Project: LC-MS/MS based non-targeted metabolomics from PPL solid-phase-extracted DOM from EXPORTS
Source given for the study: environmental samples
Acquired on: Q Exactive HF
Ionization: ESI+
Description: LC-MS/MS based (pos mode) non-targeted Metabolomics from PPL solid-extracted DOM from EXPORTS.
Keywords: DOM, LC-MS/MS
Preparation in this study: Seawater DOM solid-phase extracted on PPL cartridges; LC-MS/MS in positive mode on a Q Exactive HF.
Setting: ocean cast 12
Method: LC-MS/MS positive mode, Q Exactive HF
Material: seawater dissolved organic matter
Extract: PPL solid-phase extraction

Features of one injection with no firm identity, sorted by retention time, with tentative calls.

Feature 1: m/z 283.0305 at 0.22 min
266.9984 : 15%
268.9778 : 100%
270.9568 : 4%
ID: Reads as inorganic or metal-containing ion.

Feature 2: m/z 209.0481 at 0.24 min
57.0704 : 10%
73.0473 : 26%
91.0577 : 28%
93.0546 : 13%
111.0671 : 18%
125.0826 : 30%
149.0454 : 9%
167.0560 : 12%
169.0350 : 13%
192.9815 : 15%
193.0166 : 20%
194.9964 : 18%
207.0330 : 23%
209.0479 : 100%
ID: Reads as metal adduct ion.

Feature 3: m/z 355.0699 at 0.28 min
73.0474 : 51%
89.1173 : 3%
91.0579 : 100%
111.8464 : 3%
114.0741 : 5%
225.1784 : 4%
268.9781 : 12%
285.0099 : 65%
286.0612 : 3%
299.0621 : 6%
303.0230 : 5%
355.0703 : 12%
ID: Reads as siloxane background ion.

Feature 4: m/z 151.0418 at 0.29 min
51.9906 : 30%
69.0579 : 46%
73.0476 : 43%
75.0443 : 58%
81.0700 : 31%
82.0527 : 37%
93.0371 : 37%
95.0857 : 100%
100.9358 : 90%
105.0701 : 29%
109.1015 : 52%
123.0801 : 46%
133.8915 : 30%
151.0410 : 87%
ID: Low-mass fragments fit 75.0443 C3H7O2+. No formula scored well. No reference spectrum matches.

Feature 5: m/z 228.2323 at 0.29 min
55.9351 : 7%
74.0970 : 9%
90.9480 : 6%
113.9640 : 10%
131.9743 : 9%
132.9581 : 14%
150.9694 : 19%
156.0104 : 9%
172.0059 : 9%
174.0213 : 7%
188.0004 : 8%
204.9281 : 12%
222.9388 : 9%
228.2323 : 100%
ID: Low-mass fragments fit 74.0970 C4H12N+. No formula scored well. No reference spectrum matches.

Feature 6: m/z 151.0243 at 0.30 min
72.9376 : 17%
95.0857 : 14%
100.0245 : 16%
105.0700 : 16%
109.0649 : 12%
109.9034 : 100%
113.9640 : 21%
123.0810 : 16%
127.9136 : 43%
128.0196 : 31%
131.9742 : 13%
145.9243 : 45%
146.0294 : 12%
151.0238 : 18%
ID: No formula scored well. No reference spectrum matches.

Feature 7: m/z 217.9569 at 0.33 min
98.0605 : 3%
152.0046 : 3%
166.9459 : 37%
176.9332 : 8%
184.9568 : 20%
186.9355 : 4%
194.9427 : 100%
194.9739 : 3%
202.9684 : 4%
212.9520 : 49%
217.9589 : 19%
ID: Reads as inorganic or metal-containing ion.

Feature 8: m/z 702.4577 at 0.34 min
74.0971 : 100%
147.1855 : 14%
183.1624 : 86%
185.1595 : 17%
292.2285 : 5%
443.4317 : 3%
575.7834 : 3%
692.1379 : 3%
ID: Low-mass fragments fit 74.0971 C4H12N+. Formula candidates: C40H64NO9+ 0.49. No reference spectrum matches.

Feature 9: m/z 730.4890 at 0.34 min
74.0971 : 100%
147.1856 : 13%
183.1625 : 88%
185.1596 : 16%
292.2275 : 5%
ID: Low-mass fragments fit 74.0971 C4H12N+. Formula candidates: C42H68NO9+ 0.47. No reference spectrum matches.

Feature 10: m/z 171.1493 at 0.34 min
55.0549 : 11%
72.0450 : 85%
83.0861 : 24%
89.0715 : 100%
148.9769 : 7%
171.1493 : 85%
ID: Likely formula C9H18N2O ([M+H]+, ion C9H19N2O+).
Structure candidates for C9H18N2O [M+H]+, most likely first: 3-Cyclohexyl-1,1-dimethylurea, CN(C)C(=O)NC1CCCCC1 0.14; something else 0.86
Assigned peaks: 55.0549 = C4H7+; 72.0450 = C3H6NO+ (loss of C6H13N); 83.0861 = C6H11+ (loss of C3H8N2O); 89.0715 = C3H9N2O+ (loss of C6H10); 171.1493 = C9H19N2O+ (precursor)

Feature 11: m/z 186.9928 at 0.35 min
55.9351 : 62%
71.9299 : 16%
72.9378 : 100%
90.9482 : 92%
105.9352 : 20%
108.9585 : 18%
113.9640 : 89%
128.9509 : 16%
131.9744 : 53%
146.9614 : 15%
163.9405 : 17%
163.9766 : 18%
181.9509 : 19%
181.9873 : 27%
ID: Reads as inorganic or metal-containing ion.

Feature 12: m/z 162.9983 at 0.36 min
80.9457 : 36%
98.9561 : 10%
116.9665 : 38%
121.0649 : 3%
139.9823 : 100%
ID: Reads as inorganic or metal-containing ion.

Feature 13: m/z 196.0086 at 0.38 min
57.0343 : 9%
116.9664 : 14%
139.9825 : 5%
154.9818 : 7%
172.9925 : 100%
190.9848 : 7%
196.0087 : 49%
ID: Reads as inorganic or metal-containing ion.

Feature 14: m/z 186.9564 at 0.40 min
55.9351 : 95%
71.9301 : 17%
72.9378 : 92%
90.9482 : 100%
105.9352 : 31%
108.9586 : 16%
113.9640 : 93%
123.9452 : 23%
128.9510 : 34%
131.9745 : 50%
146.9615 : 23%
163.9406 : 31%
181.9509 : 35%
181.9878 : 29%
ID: Reads as inorganic or metal-containing ion.

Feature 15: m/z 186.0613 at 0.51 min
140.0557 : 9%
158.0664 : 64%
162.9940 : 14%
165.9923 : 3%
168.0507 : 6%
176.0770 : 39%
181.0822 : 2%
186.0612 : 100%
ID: Precursor loses H2O to 168.0507, CO to 158.0664, CH2O2 to 140.0557. No formula scored well. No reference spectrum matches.
